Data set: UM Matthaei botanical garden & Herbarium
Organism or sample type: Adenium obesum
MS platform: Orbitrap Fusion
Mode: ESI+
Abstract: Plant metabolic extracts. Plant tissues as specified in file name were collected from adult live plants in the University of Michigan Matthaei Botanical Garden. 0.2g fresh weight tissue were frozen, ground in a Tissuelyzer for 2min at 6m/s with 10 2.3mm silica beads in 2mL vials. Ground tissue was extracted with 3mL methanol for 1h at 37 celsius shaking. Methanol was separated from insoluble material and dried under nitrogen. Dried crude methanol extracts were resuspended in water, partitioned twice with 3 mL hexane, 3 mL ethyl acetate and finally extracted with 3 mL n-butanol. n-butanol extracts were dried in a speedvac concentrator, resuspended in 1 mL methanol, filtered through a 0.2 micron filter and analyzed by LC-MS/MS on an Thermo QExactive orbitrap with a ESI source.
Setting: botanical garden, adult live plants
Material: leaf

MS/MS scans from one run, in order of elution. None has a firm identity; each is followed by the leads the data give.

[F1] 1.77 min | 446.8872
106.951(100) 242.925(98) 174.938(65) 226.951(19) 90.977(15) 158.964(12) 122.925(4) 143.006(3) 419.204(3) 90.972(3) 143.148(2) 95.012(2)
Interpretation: Likely inorganic or metal-containing ion.

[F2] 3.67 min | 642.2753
209.081(100) [C11H13O4+] 181.086(31) [C10H13O3+] 149.059(11) [C9H9O2+] 193.086(7) [C11H13O3+] 85.029(6) [C4H5O2+] 371.135(4) 177.055(3) 145.049(3) 210.089(3) 338.164(3) 121.065(3) 127.039(2) 163.038(2) 372.139(2) 191.071(2)
Interpretation: Ion C30H44NO14+, likely [M+NH4]+ of C30H40O14; structure open.

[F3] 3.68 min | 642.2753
209.081(100) [C11H13O4+] 181.086(34) [C10H13O3+] 149.060(11) [C9H9O2+] 193.086(7) [C11H13O3+] 85.029(7) [C4H5O2+] 371.133(4) [C17H23O9+] 145.049(4) [C6H9O4+] 177.055(3) 210.089(3) 127.039(3)
Interpretation: Ion C30H44NO14+, likely [M+NH4]+ of C30H40O14; structure open.

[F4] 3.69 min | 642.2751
209.081(100) [C11H13O4+] 181.086(31) [C10H13O3+] 149.060(11) [C9H9O2+] 193.086(6) [C11H13O3+] 371.134(5) [C17H23O9+] 85.029(5) [C4H5O2+] 145.049(4) [C6H9O4+] 177.054(4) [C10H9O3+] 210.088(3) 127.039(2)
Interpretation: Ion C30H44NO14+, likely [M+NH4]+ of C30H40O14; structure open.

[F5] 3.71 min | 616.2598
383.148(100) 330.109(57) [C18H18O6+•] 401.157(40) 205.086(33) [C12H13O3+] 167.070(28) [C9H11O3+] 217.086(24) [C13H13O3+] 351.122(23) 247.096(15) [C14H15O4+] 235.097(13) [C13H15O4+] 371.149(11) 338.155(11) [C24H20NO+] 331.117(9) [C18H19O6+] 219.101(8) [C13H15O3+] 265.105(8) 368.127(8) 323.127(8) [C20H19O4+] 338.119(7) [C23H16NO2+] 339.119(7) 173.060(7) [C11H9O2+] 82.879(6) 338.190(6) [C25H24N+] 525.260(6)
Interpretation: Ion C28H42NO14+, likely [M+NH4]+ of C28H38O14; structure open. Class: Lignan glycosides.

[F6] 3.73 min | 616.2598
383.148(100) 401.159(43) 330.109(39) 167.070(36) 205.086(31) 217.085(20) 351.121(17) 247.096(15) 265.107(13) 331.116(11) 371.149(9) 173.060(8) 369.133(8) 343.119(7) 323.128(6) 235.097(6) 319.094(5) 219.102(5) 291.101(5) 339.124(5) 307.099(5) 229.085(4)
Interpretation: Ion C28H42NO14+, likely [M+NH4]+ of C28H38O14; structure open.

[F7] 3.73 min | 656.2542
385.112(100) [C17H21O10+] 209.081(49) [C11H13O4+] 332.085(41) 223.060(37) [C11H11O5+] 331.081(37) [C17H15O7+] 177.054(28) [C10H9O3+] 210.088(26) [C11H14O4+•] 207.065(22) [C11H11O4+] 367.101(19) [C17H19O9+] 181.085(14) [C10H13O3+] 167.070(10) [C9H11O3+] 338.141(10) 338.175(9) [C21H24NO3+] 191.070(8) [C11H11O3+] 338.243(5) 148.120(5) 222.777(5) 75.025(5) 385.065(4)
Interpretation: Ion C30H42NO15+, likely [M+NH4]+ of C30H38O15; structure open.

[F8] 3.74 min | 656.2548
332.084(100) [C9H18NO12+] 331.080(87) [C17H15O7+] 385.111(36) 209.081(21) [C11H13O4+] 494.137(13) 223.061(11) [C11H11O5+] 177.055(8) [C10H9O3+] 210.089(7) 207.065(5) [C11H11O4+] 167.071(5) [C9H11O3+] 493.135(4) 149.060(4) 519.308(4) 531.777(3) 388.041(3) 218.184(3)
Interpretation: Tentative composition C30H42NO15+. A better scan would help confirm this.

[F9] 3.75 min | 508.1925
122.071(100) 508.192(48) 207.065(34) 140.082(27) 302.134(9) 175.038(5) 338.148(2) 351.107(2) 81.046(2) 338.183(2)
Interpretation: Tentative composition C21H32NO13+. What was isolated is the M+2 isotope of that ion.

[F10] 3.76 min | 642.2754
209.080(100) [C11H13O4+] 181.086(33) [C10H13O3+] 177.055(10) [C10H9O3+] 149.060(10) [C9H9O2+] 193.086(7) [C11H13O3+] 85.029(5) [C4H5O2+] 145.050(4) 371.133(4) 210.089(3) 163.039(3) 191.071(3) 338.139(3) 127.039(3) 338.175(2)
Interpretation: Ion C30H44NO14+, likely [M+NH4]+ of C30H40O14; structure open.

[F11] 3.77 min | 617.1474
599.136(100) [C27H28NaO14+ (loss of H2O)] 617.147(65) [C27H30NaO15+ precursor] 479.089(24) 581.129(22) 497.107(20) 527.118(14) 509.108(13) 563.118(9) 338.148(8) 548.507(6) 333.108(6) 467.098(5) [C24H19O10+ (loss of C3H11NaO5)] 500.026(5)
Interpretation: Likely Vicenin 2, O=c1cc(-c2ccc(O)cc2)oc2c(C3OC(CO)C(O)C(O)C3O)c(O)c(C3OC(CO)C(O)C(O)C3O)c(O)c12 (C27H30O15, [M+Na]+). Class: Flavonoids.
Ranked candidates for C27H30O15 [M+Na]+: Vicenin 2, O=c1cc(-c2ccc(O)cc2)oc2c(C3OC(CO)C(O)C(O)C3O)c(O)c(C3OC(CO)C(O)C(O)C3O)c(O)c12 0.82; O=c1c(-c2ccc(O)cc2)coc2c(C3OC(CO)C(O)C(O)C3O)c(O)c(C3OC(CO)C(O)C(O)C3O)c(O)c12 0.04; not listed 0.14

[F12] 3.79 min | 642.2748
209.081(100) [C11H13O4+] 318.069(67) [C8H16NO12+] 317.065(58) [C16H13O7+] 181.086(38) [C10H13O3+] 480.119(18) 177.054(10) [C10H9O3+] 149.059(10) [C9H9O2+] 193.086(7) [C11H13O3+] 85.029(7) [C4H5O2+] 145.049(5) [C6H9O4+] 191.071(3) 72.054(3)
Interpretation: Composition C30H44NO14+; not identified further. A better scan would help confirm this.

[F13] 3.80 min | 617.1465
599.136(100) [C27H28NaO14+ (loss of H2O)] 617.148(79) [C27H30NaO15+ precursor] 581.126(37) 509.105(33) [C24H22NaO11+ (loss of C3H8O4)] 497.107(32) 479.096(29) 563.116(17) 527.113(15) 152.968(7) 148.994(5) 54.931(4)
Interpretation: Likely Vicenin 2, O=c1cc(-c2ccc(O)cc2)oc2c(C3OC(CO)C(O)C(O)C3O)c(O)c(C3OC(CO)C(O)C(O)C3O)c(O)c12 (C27H30O15, [M+Na]+). Class: Flavonoids.
Ranked candidates for C27H30O15 [M+Na]+: Vicenin 2, O=c1cc(-c2ccc(O)cc2)oc2c(C3OC(CO)C(O)C(O)C3O)c(O)c(C3OC(CO)C(O)C(O)C3O)c(O)c12 0.82; O=c1c(-c2ccc(O)cc2)coc2c(C3OC(CO)C(O)C(O)C3O)c(O)c(C3OC(CO)C(O)C(O)C3O)c(O)c12 0.04; not listed 0.14

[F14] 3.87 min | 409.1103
409.110(100) [C17H22NaO10+ precursor] 185.042(75) [C6H10NaO5+] 247.057(38) [C11H12NaO5+ (loss of C6H10O5)] 265.069(2)
Interpretation: Tentatively Sinapic acid O-glucoside, COc1cc(C=CC(=O)O)cc(OC)c1OC1OC(CO)C(O)C(O)C1O or a related isomer (C17H22O10, [M+Na]+).

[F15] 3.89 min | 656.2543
385.112(100) [C17H21O10+] 332.084(51) [C9H18NO12+] 209.080(48) [C11H13O4+] 331.080(44) [C17H15O7+] 223.059(23) 207.064(18) 177.054(17) [C10H9O3+] 210.088(16) [C11H14O4+•] 494.138(14) 181.085(7) [C10H13O3+] 205.049(7) [C11H9O4+] 367.103(5) [C17H19O9+] 485.755(4) 101.063(3)
Interpretation: Tentative composition C30H42NO15+. A better scan would help confirm this.

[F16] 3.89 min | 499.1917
319.128(100) [C16H19N2O5+ (loss of C6H12O6)] 301.118(38) [C16H17N2O4+ (loss of C6H14O7)] 283.107(21) 166.050(10) [C8H8NO3+] 152.070(9) [C8H10NO2+] 289.118(8) [C15H17N2O4+] 271.105(5) 126.091(4) [C7H12NO+] 194.045(3) 198.785(3) 260.118(3) 182.043(3) 148.007(2) 70.089(2)
Interpretation: Ion C22H31N2O11+, likely [M+H]+ of C22H30N2O11; structure open.

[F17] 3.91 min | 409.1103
409.111(100) [C17H22NaO10+ precursor] 185.042(40) [C6H10NaO5+] 247.057(37) [C11H12NaO5+ (loss of C6H10O5)]
Interpretation: Tentatively Sinapic acid O-glucoside, COc1cc(C=CC(=O)O)cc(OC)c1OC1OC(CO)C(O)C(O)C1O or a related isomer (C17H22O10, [M+Na]+).

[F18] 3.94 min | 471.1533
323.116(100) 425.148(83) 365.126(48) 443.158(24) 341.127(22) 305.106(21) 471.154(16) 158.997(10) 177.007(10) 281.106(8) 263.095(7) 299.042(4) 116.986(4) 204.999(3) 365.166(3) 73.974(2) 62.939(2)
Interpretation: Precursor loses CO to 443.158, CH2O2 to 425.148. No formula scored well. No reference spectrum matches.

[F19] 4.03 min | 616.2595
383.148(100) 167.070(92) [C9H11O3+] 401.158(34) 330.109(31) [C18H18O6+•] 205.086(30) [C12H13O3+] 385.167(28) 247.096(21) [C14H15O4+] 217.086(20) [C13H13O3+] 231.101(17) [C14H15O3+] 351.122(14) 249.111(12) [C14H17O4+] 181.086(11) [C10H13O3+] 229.085(10) [C14H13O3+] 368.125(9) 85.029(7) [C4H5O2+] 193.087(7) [C11H13O3+] 173.059(7) [C11H9O2+] 331.116(6) [C18H19O6+] 446.865(6) 235.095(6) 319.097(6) [C20H15O4+] 353.137(5)
Interpretation: Ion C28H42NO14+, likely [M+NH4]+ of C28H38O14; structure open. Class: Lignan glycosides.

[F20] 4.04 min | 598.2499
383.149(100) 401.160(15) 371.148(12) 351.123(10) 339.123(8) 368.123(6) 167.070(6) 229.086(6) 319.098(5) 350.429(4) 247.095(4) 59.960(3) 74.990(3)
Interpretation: Ion C28H40NO13+, likely [M+NH4]+ of C28H36O13; structure open. Much of the strong signal is not assigned to this ion.

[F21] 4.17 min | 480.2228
209.080(100) [C11H13O4+] 177.054(23) [C10H9O3+] 338.114(16) 338.077(14) 149.060(11) [C9H9O2+] 181.086(10) [C10H13O3+] 96.076(8) 193.946(7) 88.123(6)
Interpretation: Ion C24H34NO9+, likely [M+NH4]+ of C24H30O9; structure open.

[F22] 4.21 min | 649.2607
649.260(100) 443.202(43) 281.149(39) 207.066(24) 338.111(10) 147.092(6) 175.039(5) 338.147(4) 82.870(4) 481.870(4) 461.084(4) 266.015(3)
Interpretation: Tentative composition C31H46KO12+. Another ion of the same compound would help confirm this.
